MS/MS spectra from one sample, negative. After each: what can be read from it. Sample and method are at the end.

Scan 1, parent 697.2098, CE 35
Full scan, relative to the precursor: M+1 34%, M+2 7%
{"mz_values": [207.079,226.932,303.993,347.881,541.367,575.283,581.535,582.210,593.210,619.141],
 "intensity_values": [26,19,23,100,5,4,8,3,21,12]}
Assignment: Tentative composition C32H37N6O8S2-. This ion alone may not settle the call. Retention time: 3.1 min.

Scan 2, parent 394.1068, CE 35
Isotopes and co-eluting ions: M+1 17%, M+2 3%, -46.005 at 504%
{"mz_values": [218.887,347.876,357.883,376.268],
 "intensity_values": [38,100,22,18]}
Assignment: Tentative composition C17H20N3O6S-. This ion alone may not settle the call. Some main peaks are unassigned, so the spectrum may be mixed. Retention time: 3.3 min.

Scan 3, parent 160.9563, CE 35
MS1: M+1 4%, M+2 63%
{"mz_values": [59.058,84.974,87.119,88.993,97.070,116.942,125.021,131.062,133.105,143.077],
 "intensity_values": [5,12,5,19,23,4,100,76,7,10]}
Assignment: Tentative composition C6H3Cl2O-. May be an in-source fragment. Some main peaks are unassigned, so the spectrum may be mixed. Retention time: 3.2 min.

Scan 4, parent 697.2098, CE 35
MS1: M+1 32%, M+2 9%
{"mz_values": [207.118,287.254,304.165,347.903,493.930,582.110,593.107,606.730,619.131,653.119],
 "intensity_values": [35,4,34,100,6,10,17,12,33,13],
 "ion": ["","","","","","C26H24N5O7S2-","C29H25N2O8S2-","","C30H27N4O7S2- loss of C2H10N2O",""]}
Assignment: Tentative composition C32H37N6O8S2-. This ion alone may not settle the call. Retention time: 3.0 min.

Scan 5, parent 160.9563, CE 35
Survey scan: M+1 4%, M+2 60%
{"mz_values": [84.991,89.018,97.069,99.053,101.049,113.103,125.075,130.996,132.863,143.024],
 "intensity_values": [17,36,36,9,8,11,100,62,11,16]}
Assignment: Tentative composition C6H3Cl2O-. May be an in-source fragment. Some main peaks are unassigned, so the spectrum may be mixed. Retention time: 3.2 min.

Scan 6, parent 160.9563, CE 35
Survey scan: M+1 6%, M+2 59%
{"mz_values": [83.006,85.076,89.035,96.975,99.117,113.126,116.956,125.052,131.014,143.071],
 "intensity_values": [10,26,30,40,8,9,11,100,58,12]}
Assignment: Tentative composition C6H3Cl2O-. May be an in-source fragment. Some main peaks are unassigned, so the spectrum may be mixed. Retention time: 3.0 min.

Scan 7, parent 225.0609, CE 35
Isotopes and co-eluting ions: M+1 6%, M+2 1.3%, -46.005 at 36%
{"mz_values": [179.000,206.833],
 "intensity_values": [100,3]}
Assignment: Tentative composition C7H13O8-. This scan alone may not settle the call. Some main peaks are unassigned, so the spectrum may be mixed. Retention time: 2.7 min.

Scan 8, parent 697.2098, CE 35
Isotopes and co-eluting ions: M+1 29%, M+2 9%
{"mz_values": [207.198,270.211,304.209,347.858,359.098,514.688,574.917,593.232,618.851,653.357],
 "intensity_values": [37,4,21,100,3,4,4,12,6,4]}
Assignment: Tentative composition C32H37N6O8S2-. This ion alone may not settle the call. Some main peaks are unassigned, so the spectrum may be mixed. Retention time: 3.3 min.

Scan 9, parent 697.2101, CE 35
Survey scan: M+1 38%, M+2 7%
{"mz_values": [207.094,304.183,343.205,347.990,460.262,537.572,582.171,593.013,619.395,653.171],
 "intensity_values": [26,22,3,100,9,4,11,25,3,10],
 "ion": ["","","","","C28H34N3O3-","","","","","C31H33N4O8S2- loss of CH4N2"]}
Assignment: [2M-H]- of C16H19N3O4S; a weak lead is Ampicillin, CC1(C)SC2C(NC(=O)C(N)c3ccccc3)C(=O)N2C1C(=O)O or something close to it. This ion alone may not settle the call. Retention time: 3.2 min.

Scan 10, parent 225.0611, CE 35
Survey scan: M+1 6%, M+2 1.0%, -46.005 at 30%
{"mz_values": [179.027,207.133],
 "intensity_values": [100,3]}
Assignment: Tentative composition C7H13O8-. This ion alone may not settle the call. Some main peaks are unassigned, so the spectrum may be mixed. Retention time: 3.3 min.

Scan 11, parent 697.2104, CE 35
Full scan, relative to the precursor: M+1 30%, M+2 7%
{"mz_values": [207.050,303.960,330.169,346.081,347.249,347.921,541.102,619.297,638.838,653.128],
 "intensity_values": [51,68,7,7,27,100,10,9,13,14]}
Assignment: [2M-H]- of C16H19N3O4S; a weak lead is Ampicillin, CC1(C)SC2C(NC(=O)C(N)c3ccccc3)C(=O)N2C1C(=O)O or something close to it. This ion alone may not settle the call. Retention time: 2.8 min.

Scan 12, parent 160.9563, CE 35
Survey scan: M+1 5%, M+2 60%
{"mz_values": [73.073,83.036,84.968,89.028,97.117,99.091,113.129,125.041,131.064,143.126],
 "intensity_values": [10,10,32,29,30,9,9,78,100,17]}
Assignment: Composition C6H3Cl2O-; not identified further. May be an in-source fragment. Some main peaks are unassigned, so the spectrum may be mixed. Retention time: 2.7 min.

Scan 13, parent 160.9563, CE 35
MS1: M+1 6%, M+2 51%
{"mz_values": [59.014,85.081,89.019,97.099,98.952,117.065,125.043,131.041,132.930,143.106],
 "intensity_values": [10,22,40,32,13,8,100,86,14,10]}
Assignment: Tentative composition C6H3Cl2O-. May be an in-source fragment. Some main peaks are unassigned, so the spectrum may be mixed. Retention time: 2.7 min.

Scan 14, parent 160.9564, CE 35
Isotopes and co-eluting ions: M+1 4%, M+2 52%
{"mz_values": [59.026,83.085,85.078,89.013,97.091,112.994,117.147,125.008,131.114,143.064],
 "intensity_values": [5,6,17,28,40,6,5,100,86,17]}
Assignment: Tentative composition C6H3Cl2O-. May be an in-source fragment. Some main peaks are unassigned, so the spectrum may be mixed. Retention time: 2.9 min.

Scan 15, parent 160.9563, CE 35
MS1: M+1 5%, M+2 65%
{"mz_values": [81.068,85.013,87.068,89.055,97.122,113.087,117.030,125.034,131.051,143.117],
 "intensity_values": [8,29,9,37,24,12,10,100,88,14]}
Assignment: Composition C6H3Cl2O-; not identified further. May be an in-source fragment. Some main peaks are unassigned, so the spectrum may be mixed. Retention time: 3.1 min.

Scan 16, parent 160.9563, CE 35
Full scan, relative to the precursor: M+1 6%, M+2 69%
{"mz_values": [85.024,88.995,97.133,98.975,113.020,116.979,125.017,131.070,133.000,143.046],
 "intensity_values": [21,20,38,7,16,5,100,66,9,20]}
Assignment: Tentative composition C6H3Cl2O-. May be an in-source fragment. Some main peaks are unassigned, so the spectrum may be mixed. Retention time: 2.9 min.

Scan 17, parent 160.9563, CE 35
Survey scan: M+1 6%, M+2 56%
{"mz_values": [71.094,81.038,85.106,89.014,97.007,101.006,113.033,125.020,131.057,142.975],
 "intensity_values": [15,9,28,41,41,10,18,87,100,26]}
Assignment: Composition C6H3Cl2O-; not identified further. May be an in-source fragment. Some main peaks are unassigned, so the spectrum may be mixed. Retention time: 2.7 min.

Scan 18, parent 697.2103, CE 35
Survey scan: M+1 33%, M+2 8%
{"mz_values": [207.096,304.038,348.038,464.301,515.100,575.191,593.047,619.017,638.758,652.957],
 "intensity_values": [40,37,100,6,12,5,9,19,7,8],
 "ion": ["C11H15N2S-","","","","","","","","",""]}
Assignment: [2M-H]- of C16H19N3O4S; a weak lead is Ampicillin, CC1(C)SC2C(NC(=O)C(N)c3ccccc3)C(=O)N2C1C(=O)O or something close to it. This ion alone may not settle the call. Retention time: 3.2 min.

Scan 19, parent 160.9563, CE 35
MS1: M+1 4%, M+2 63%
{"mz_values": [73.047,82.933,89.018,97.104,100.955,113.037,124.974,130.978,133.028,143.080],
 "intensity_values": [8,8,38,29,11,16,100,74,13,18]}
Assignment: Tentative composition C6H3Cl2O-. May be an in-source fragment. Some main peaks are unassigned, so the spectrum may be mixed. Retention time: 2.9 min.

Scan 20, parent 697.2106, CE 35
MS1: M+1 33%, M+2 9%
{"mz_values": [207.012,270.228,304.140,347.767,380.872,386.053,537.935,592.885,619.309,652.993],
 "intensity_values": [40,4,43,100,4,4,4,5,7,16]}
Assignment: Tentative composition C32H37N6O8S2-. This ion alone may not settle the call. Some main peaks are unassigned, so the spectrum may be mixed. Retention time: 3.0 min.

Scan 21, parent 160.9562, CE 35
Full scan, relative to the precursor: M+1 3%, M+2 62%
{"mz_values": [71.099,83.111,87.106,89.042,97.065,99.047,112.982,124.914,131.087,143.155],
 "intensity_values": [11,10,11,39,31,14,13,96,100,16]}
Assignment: Tentative composition C6H3Cl2O-. May be an in-source fragment. Some main peaks are unassigned, so the spectrum may be mixed. Retention time: 3.0 min.

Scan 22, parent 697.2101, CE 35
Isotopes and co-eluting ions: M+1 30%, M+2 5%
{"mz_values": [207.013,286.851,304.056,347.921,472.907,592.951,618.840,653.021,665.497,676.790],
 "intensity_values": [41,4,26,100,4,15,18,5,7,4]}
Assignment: [2M-H]- of C16H19N3O4S; a weak lead is Ampicillin, CC1(C)SC2C(NC(=O)C(N)c3ccccc3)C(=O)N2C1C(=O)O or something close to it. This ion alone may not settle the call. Retention time: 3.1 min.

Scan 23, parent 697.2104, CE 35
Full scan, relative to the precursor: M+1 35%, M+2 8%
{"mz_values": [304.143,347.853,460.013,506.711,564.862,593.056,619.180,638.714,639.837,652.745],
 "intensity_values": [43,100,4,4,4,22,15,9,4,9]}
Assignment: Tentative composition C32H37N6O8S2-. This ion alone may not settle the call. Some main peaks are unassigned, so the spectrum may be mixed. Retention time: 3.2 min.

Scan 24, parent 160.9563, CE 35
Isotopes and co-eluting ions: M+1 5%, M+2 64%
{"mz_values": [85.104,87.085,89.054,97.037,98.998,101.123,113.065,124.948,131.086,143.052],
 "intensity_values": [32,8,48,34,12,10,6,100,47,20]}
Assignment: Tentative composition C6H3Cl2O-. May be an in-source fragment. Some main peaks are unassigned, so the spectrum may be mixed. Retention time: 2.8 min.

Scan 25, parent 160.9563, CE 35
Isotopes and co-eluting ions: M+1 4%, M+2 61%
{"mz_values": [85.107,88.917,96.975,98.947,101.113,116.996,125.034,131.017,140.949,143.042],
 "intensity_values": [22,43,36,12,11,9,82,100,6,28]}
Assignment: Tentative composition C6H3Cl2O-. May be an in-source fragment. Some main peaks are unassigned, so the spectrum may be mixed. Retention time: 3.3 min.

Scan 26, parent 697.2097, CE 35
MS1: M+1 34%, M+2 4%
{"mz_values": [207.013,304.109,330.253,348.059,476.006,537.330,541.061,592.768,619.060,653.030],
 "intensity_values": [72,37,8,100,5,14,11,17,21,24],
 "ion": ["","","","","","","C22H17N6O7S2-","","",""]}
Assignment: [2M-H]- of C16H19N3O4S; a weak lead is Ampicillin, CC1(C)SC2C(NC(=O)C(N)c3ccccc3)C(=O)N2C1C(=O)O or something close to it. This ion alone may not settle the call. Retention time: 3.0 min.

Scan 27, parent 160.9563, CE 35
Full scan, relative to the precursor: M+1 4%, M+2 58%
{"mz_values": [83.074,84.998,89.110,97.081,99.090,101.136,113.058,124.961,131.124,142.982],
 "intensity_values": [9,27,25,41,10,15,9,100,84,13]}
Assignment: Tentative composition C6H3Cl2O-. May be an in-source fragment. Some main peaks are unassigned, so the spectrum may be mixed. Retention time: 3.1 min.

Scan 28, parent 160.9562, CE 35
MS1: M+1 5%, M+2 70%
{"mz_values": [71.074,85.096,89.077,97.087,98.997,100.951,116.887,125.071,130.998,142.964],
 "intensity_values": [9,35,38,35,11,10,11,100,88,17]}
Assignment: Tentative composition C6H3Cl2O-. May be an in-source fragment. Some main peaks are unassigned, so the spectrum may be mixed. Retention time: 3.2 min.

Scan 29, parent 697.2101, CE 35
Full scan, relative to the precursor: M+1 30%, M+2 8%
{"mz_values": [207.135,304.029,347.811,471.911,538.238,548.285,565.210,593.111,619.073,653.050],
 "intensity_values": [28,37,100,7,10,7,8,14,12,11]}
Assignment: Tentative composition C32H37N6O8S2-. This ion alone may not settle the call. Some main peaks are unassigned, so the spectrum may be mixed. Retention time: 2.9 min.

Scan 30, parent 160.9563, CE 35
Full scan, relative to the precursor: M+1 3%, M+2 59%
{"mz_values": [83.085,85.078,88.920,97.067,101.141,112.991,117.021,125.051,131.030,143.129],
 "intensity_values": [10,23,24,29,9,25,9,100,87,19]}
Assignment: Tentative composition C6H3Cl2O-. May be an in-source fragment. Some main peaks are unassigned, so the spectrum may be mixed. Retention time: 3.0 min.

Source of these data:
Listed for the study as a whole: Jatropha curcas, blank sample
MS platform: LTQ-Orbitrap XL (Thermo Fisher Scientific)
Sample metadata: isolate: KDRI2022_SE15_JC0003; tissue: fruit; dev stage: stage 3; organism: Jatropha curcas
Study: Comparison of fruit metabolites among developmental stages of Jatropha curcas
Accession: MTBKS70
